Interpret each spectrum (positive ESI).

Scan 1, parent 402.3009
81.0709 13
93.0696 28
95.0858 63 C7H11+
105.0696 57 C8H9+
107.0853 70 C8H11+
109.1010 102 C8H13+
119.0859 69 C9H11+
121.1010 67 C9H13+
123.1172 47 C9H15+
124.0517 33
133.0662 19
133.1004 95 C10H13+
137.0582 26
147.1162 223 C11H15+
148.1204 22
161.1324 126 C12H17+
165.0908 42 C10H13O2+
175.1477 99 C13H19+
176.1502 13
203.1793 999 C15H23+
204.1825 149
205.1872 13
Identity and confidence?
C25H40NO3+; most likely C25H36O3 as [M+NH4]+. No structure assigned. Estimated probability 0.78. tR 8.5 min.

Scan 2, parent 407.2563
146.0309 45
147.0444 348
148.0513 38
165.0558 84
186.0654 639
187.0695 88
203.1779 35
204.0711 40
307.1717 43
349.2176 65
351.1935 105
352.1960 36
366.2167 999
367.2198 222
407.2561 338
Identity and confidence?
Losses from the precursor: C4H8 to 351.1935. Ranked ion formulas (unconfirmed): C20H40O6P+ 0.31. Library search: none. tR 7.7 min.

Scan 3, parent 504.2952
97.1029 99
107.0856 172 C8H11+
109.0990 115
121.1006 100 C9H13+
125.0964 290 C8H13O+
131.0499 88 C9H7O+
135.0808 290 C9H11O+
137.0590 221 C8H9O2+
153.0899 999 C9H13O2+
154.0931 109
162.0695 102
163.0760 334 C10H11O2+
164.0838 172 C10H12O2+•
171.1028 186
191.1072 111 C12H15O2+
203.1044 87
203.1836 130
251.1999 546 C16H27O2+
269.2109 234 C16H29O3+
323.1853 113 C18H27O5+
341.1967 106 C18H29O6+
389.3076 115
Best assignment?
Ion formula probably C28H42NO7+. Estimated probability 0.56. tR 7.8 min.

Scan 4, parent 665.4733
95.0857 54 C7H11+
109.1010 73 C8H13+
121.0992 54
135.1149 55
147.1159 71 C11H15+
149.1309 64
161.1311 55
243.2096 111 C18H27+
261.2219 292 C18H29O+
262.2262 67
277.2186 46
279.2324 999 C18H31O2+
280.2336 209
297.2427 168 C18H33O3+
298.2480 48
539.4473 50
557.4599 168
558.4633 77
575.4658 70
593.4211 43
622.0309 215
663.4449 67
Identity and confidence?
Tentatively the lipid PA O-32:1;O2 (C35H69O9P, [M+H]+). Estimated probability 0.62. tR 7.7 min.

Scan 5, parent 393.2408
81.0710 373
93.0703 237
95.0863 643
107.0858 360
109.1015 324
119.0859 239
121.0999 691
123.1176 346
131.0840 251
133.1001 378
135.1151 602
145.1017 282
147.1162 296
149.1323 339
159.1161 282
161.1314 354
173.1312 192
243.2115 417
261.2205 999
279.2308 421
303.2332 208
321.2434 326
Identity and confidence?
Fragments with one fitting formula: 159.1161 C12H15+, 149.1323 C11H17+, 147.1162 C11H15+, 145.1017 C11H13+, 119.0859 C9H11+, 109.1015 C8H13+, 107.0858 C8H11+, 93.0703 C7H9+. Formula: undetermined. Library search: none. tR 7.0 min.

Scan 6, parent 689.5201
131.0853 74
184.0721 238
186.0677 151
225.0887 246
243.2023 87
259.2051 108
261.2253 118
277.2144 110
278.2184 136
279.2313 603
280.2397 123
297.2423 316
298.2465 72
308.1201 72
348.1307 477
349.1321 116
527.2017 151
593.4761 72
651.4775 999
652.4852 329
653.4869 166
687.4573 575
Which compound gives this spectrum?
Fragments with one fitting formula: 131.0853 C10H11+. Formula: undetermined. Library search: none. tR 7.6 min.

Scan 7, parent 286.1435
115.0535 274 C9H7+
115.9640 44
116.9716 58
135.0433 544 C8H7O2+
136.0483 61
138.0928 49
143.0482 296 C10H7O+
144.0554 50
151.1014 63
159.0453 46
171.0443 374 C11H7O2+
172.0456 76
173.0599 91 C11H9O2+
192.8750 45
201.0544 999 C12H9O3+
202.0569 143
210.8845 86
228.8948 105
230.8895 70
233.8980 53
246.8996 45
286.1430 160 precursor
Best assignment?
Composition C17H20NO3+; not identified further. A better scan would help confirm this. Estimated probability 0.97. tR 10.5 min.

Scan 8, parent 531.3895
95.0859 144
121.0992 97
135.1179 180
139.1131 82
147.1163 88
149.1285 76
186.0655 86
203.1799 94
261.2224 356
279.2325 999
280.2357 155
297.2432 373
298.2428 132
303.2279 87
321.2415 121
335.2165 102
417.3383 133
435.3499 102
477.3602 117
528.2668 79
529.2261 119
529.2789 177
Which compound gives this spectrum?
Fragments with one fitting formula: 149.1285 C6H17N2O2+, 147.1163 C11H15+, 95.0859 C7H11+. Formula: undetermined. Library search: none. tR 7.4 min.

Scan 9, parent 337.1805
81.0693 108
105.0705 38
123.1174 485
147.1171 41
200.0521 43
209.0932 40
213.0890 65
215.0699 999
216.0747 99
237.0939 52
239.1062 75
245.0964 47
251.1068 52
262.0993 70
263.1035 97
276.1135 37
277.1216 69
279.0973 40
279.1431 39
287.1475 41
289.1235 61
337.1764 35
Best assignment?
Ranked ion formulas (unconfirmed): C22H25O3+ 0.96. If C22H25O3+: peaks explained: 277.1216 C19H17O2+, 251.1068 C17H15O2+, 239.1062 C16H15O2+, 215.0699 C13H11O3+, 147.1171 C11H15+, 123.1174 C9H15+, 81.0693 C6H9+. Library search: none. tR 7.8 min.

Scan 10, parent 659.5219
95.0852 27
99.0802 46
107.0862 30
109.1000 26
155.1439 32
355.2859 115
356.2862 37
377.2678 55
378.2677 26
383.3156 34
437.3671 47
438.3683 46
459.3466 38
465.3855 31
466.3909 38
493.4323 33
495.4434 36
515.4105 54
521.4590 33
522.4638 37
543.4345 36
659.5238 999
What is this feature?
Composition C39H72NaO6+; not identified further. tR 10.2 min.

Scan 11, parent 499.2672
137.0581 74 C6H10NaO2+
153.0922 58
171.1016 68 C9H15O3+
177.0905 85 C11H13O2+
184.0725 70
187.0351 76
203.1803 53
215.1064 55 C14H15O2+
335.2177 883 C18H32NaO4+
336.2224 216
461.3240 316
462.3301 66
496.3504 63
497.1898 84
497.2941 112
497.3501 67
499.2674 999 precursor
What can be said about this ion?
Ion formula probably C27H40NaO7+. Estimated probability 0.66. tR 7.3 min.

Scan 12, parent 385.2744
81.0695 23
91.0536 24
93.0694 59 C7H9+
95.0857 70 C7H11+
105.0706 113 C8H9+
107.0847 87 C8H11+
109.1015 133 C8H13+
119.0861 105 C9H11+
121.1012 68 C9H13+
123.1175 72 C9H15+
133.1016 130 C10H13+
134.1050 23
147.1167 287 C11H15+
148.1196 39
150.0715 22
151.0374 39
161.1340 108
162.1378 22
175.1475 125 C13H19+
177.0953 19
203.1796 999 C15H23+
204.1832 183
Best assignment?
Ion formula probably C25H37O3+. Another ion of the same compound would help confirm this. Estimated probability 0.58. tR 8.5 min.

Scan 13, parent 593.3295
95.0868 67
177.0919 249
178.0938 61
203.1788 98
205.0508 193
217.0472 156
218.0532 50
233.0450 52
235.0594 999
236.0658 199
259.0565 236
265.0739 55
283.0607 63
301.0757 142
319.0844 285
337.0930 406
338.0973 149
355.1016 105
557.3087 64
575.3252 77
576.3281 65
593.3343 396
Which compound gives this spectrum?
Formula: undetermined. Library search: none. tR 8.4 min.

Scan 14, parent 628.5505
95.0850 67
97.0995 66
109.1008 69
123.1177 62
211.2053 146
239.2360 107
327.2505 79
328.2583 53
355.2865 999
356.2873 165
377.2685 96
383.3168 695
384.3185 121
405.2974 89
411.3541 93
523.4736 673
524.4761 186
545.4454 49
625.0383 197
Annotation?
Composition C37H74NO6+; not identified further. Another ion of the same compound would help confirm this. tR 10.6 min.

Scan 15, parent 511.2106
89.0598 112
133.0860 173
137.0602 133 C8H9O2+
138.0641 96
139.0635 43
151.0423 55
161.1322 47 C12H17+
163.0741 40
177.0918 96 C11H13O2+
186.0653 305 C10H11NaO2+•
189.1665 45
199.0742 468
203.1048 54 C11H16NaO2+
203.1849 81
286.1145 43
326.1432 43
327.1984 89
348.1352 91 C22H20O4+•
451.2924 40
509.2469 76
509.3191 57
511.2093 999 precursor
Which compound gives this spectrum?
C30H32NaO6+; most likely C30H32O6 as [M+Na]+. No structure assigned. Another ion of the same compound would help confirm this. Estimated probability 0.86. tR 7.7 min.

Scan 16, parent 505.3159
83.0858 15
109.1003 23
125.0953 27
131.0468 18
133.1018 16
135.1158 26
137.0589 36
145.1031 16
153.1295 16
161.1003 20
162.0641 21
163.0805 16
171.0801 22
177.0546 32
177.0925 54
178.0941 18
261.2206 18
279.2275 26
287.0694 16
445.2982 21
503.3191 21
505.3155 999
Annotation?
Ion formula probably C29H45O7+. tR 7.4 min.

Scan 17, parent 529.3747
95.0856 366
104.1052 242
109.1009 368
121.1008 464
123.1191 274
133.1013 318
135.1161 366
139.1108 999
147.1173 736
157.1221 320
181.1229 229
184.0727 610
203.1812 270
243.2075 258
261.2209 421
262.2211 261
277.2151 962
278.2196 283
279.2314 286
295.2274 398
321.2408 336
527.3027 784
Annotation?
Fragments with one fitting formula: 157.1221 C9H17O2+, 147.1173 C11H15+, 135.1161 C10H15+, 133.1013 C10H13+, 121.1008 C9H13+, 109.1009 C8H13+, 95.0856 C7H11+. Formula: undetermined. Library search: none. tR 7.7 min.

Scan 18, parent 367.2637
95.0856 119 C7H11+
107.0849 132 C8H11+
109.0993 98
121.1013 185 C9H13+
131.0489 101 C9H7O+
135.1183 148
137.0602 313 C8H9O2+
145.0641 400 C10H9O+
149.1319 99 C11H17+
151.0761 133 C9H11O2+
163.0752 244 C10H11O2+
163.1482 80 C12H19+
171.0796 86 C12H11O+
175.0735 88
177.0907 999 C11H13O2+
177.1638 258 C13H21+
178.0949 92
189.0896 183
191.1064 184 C12H15O2+
203.1066 177 C13H15O2+
217.1207 73
367.2620 139 precursor
What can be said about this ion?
Ion formula probably C25H35O2+. A better scan would help confirm this. Estimated probability 0.76. tR 7.9 min.

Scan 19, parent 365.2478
117.0696 129 C9H9+
119.0862 78 C9H11+
131.0480 51
133.0997 58
137.0594 96 C8H9O2+
138.0598 33
145.0652 90 C10H9O+
147.1148 52
149.0903 48
159.1151 35
161.0580 42
162.0668 35
175.0775 54
176.0831 96
177.0909 999 C11H13O2+
178.0931 138
187.0750 44 C12H11O2+
191.1063 103 C12H15O2+
201.0930 52
215.1079 49
229.1221 55 C15H17O2+
365.2504 55 precursor
What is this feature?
Ion formula probably C25H33O2+. Estimated probability 0.89. tR 7.7 min.

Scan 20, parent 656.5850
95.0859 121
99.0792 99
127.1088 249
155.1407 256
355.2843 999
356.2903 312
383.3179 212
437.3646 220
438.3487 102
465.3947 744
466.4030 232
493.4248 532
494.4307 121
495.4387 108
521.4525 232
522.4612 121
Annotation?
Ion formula probably C39H78NO6+. A better scan would help confirm this. Much of the strong signal is not assigned to this ion. tR 10.0 min.

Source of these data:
Source given for the study: food metagenome
MS platform: maXis
Sample: method: C18 RP-UHPLC, Bruker maXis Impact Q-TOF, positive mode LC-MS/MS; material: food and beverage; extract: ethanol
Title: Global Foodomics dataset 3500
MassIVE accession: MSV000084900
